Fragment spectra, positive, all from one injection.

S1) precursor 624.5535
81.070 | 0.103 = C6H9+ / 83.085 | 0.047 = C6H11+ / 93.069 | 0.028 / 95.086 | 0.112 = C7H11+ / 97.101 | 0.018 / 107.085 | 0.016 / 109.101 | 0.083 = C8H13+ / 111.116 | 0.016 / 121.101 | 0.021 / 123.117 | 0.062 = C9H15+ / 133.101 | 0.013 / 135.117 | 0.046 = C10H15+ / 137.132 | 0.018 / 139.112 | 0.022 / 141.127 | 0.014 / 149.133 | 0.014 / 153.127 | 0.050 = C10H17O+ / 163.112 | 0.014 / 163.147 | 0.021 / 169.159 | 0.024 / 183.137 | 0.522 = C11H19O2+ / 195.137 | 0.015 / 233.225 | 0.050 / 238.019 | 0.014 / 243.210 | 0.025 / 251.236 | 0.098 = C17H31O+ / 261.219 | 0.060 = C18H29O+ / 279.231 | 1.000 = C18H31O2+ / 282.278 | 0.015 / 296.256 | 0.024 / 297.242 | 0.301 = C18H33O3+ / 310.307 | 0.025 / 324.288 | 0.023 / 337.655 | 0.014 / 462.466 | 0.014 / 579.543 | 0.053
What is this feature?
Best ion formula, uncertain: C38H74NO5+. Elutes at 477 s.

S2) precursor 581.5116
81.070 | 0.594 = C6H9+ / 83.085 | 0.682 = C6H11+ / 85.101 | 0.066 = C6H13+ / 93.070 | 0.114 = C7H9+ / 95.085 | 0.558 = C7H11+ / 97.101 | 0.869 = C7H13+ / 105.070 | 0.090 = C8H9+ / 107.085 | 0.216 = C8H11+ / 109.101 | 0.498 = C8H13+ / 111.117 | 0.681 = C8H15+ / 119.085 | 0.178 = C9H11+ / 121.101 | 0.318 = C9H13+ / 123.116 | 0.302 = C9H15+ / 125.132 | 0.225 = C9H17+ / 133.101 | 0.253 = C10H13+ / 135.117 | 0.256 = C10H15+ / 137.095 | 0.122 = C9H13O+ / 137.132 | 0.222 = C10H17+ / 139.111 | 0.068 = C9H15O+ / 147.116 | 0.211 = C11H15+ / 149.132 | 0.278 = C11H17+ / 151.147 | 0.070 = C11H19+ / 161.132 | 0.259 = C12H17+ / 163.148 | 0.203 = C12H19+ / 165.127 | 0.193 = C11H17O+ / 165.163 | 0.119 = C12H21+ / 167.142 | 0.074 = C11H19O+ / 171.137 | 0.061 = C10H19O2+ / 175.148 | 0.296 = C13H19+ / 179.141 | 0.061 / 189.163 | 0.126 = C14H21+ / 193.159 | 0.104 = C13H21O+ / 207.174 | 0.086 = C14H23O+ / 245.226 | 0.726 = C18H29+ / 263.235 | 1.000 = C18H31O+ / 281.246 | 0.071 = C18H33O2+
Which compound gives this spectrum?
Likely formula C36H68O5 ([M+H]+, ion C36H69O5+). (p = 0.71). Elutes at 478 s.
Ranked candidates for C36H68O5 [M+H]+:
- 12-(12-hydroxyoctadecanoyloxy)octadec-9-enoic acid, CCCCCCC(O)CCCCCCCCCCC(=O)OC(CC=CCCCCCCCC(=O)O)CCCCCC 0.16
- [(Z,12R)-12-hydroxyoctadec-9-enoyl] 12-hydroxyoctadecanoate, CCCCCCC(O)CC=CCCCCCCCC(=O)OC(=O)CCCCCCCCCCC(O)CCCCCC 0.07
- not listed 0.77

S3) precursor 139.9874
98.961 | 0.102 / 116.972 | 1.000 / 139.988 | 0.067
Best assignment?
Likely inorganic or metal-containing ion. (p = 0.80). Elutes at 483 s.

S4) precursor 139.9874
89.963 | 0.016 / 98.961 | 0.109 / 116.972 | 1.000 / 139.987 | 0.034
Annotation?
Likely inorganic or metal-containing ion. A better scan would help confirm this. (p = 0.78). Elutes at 497 s.

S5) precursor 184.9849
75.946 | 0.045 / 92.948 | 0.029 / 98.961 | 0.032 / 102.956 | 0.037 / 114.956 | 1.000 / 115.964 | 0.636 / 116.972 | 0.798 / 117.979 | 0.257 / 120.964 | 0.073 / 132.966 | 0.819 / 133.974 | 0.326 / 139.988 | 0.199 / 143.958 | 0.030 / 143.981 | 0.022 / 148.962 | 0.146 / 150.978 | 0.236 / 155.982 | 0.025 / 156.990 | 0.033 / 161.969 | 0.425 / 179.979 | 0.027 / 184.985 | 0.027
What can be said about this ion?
Likely inorganic or metal-containing ion. (p = 0.80). Elutes at 482 s.

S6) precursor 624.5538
81.070 | 0.289 = C6H9+ / 83.085 | 0.087 = C6H11+ / 86.043 | 0.040 / 86.865 | 0.039 / 93.070 | 0.040 / 95.086 | 0.291 = C7H11+ / 97.101 | 0.186 = C7H13+ / 105.070 | 0.042 = C8H9+ / 107.085 | 0.044 = C8H11+ / 109.101 | 0.205 = C8H13+ / 111.116 | 0.057 = C8H15+ / 121.101 | 0.051 = C9H13+ / 123.117 | 0.092 = C9H15+ / 133.101 | 0.085 = C10H13+ / 135.117 | 0.042 = C10H15+ / 137.003 | 0.038 / 137.132 | 0.062 = C10H17+ / 147.117 | 0.052 = C11H15+ / 149.131 | 0.050 = C11H17+ / 151.148 | 0.048 = C11H19+ / 245.226 | 0.162 = C18H29+ / 261.221 | 0.056 = C18H29O+ / 263.235 | 0.098 = C18H31O+ / 279.231 | 0.625 = C18H31O2+ / 281.245 | 0.073 / 282.279 | 0.060 = C18H36NO+ / 299.257 | 1.000 = C18H35O3+ / 300.794 | 0.041 / 324.289 | 0.154 = C20H38NO2+
Which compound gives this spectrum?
Best ion formula, uncertain: C38H74NO5+. A better scan would help confirm this. (p = 0.73). Elutes at 472 s.

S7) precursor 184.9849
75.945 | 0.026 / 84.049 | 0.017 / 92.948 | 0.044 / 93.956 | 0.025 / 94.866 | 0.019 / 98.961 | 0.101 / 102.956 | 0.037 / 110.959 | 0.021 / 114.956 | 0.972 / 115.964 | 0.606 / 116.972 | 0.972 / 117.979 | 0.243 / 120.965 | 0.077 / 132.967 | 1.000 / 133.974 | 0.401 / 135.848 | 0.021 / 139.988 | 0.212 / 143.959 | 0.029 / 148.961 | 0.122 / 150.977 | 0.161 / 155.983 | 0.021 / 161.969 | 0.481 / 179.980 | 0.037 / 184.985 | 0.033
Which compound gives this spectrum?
Likely inorganic or metal-containing ion. (p = 0.80). Elutes at 490 s.

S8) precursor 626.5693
81.070 | 0.243 = C6H9+ / 83.085 | 0.388 = C6H11+ / 95.085 | 0.263 = C7H11+ / 97.064 | 0.051 = C6H9O+ / 97.101 | 0.583 = C7H13+ / 107.085 | 0.099 = C8H11+ / 109.101 | 0.223 = C8H13+ / 111.117 | 0.347 = C8H15+ / 119.085 | 0.132 = C9H11+ / 121.101 | 0.196 = C9H13+ / 123.116 | 0.103 = C9H15+ / 125.132 | 0.160 = C9H17+ / 133.101 | 0.156 = C10H13+ / 135.116 | 0.145 = C10H15+ / 137.096 | 0.055 = C9H13O+ / 137.132 | 0.066 = C10H17+ / 139.111 | 0.054 = C9H15O+ / 147.117 | 0.127 = C11H15+ / 149.132 | 0.117 = C11H17+ / 151.111 | 0.058 = C10H15O+ / 161.132 | 0.203 = C12H17+ / 163.148 | 0.133 = C12H19+ / 165.127 | 0.152 = C11H17O+ / 165.164 | 0.060 = C12H21+ / 167.143 | 0.145 = C11H19O+ / 175.148 | 0.118 = C13H19+ / 179.142 | 0.135 = C12H19O+ / 179.178 | 0.075 = C13H23+ / 185.153 | 0.055 = C11H21O2+ / 189.163 | 0.051 = C14H21+ / 193.158 | 0.188 = C13H21O+ / 221.226 | 0.054 = C16H29+ / 245.226 | 0.751 = C18H29+ / 263.236 | 1.000 = C18H31O+ / 281.245 | 0.224 / 299.257 | 0.683 = C18H35O3+
What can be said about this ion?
Best ion formula, uncertain: C38H76NO5+. Elutes at 479 s.

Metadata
Source: Homo sapiens
Acquired on: Q Exactive
Run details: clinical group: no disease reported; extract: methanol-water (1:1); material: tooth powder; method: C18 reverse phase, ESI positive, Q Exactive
Dataset: phase2 1000 teeth
Keywords: Teeth, Stains
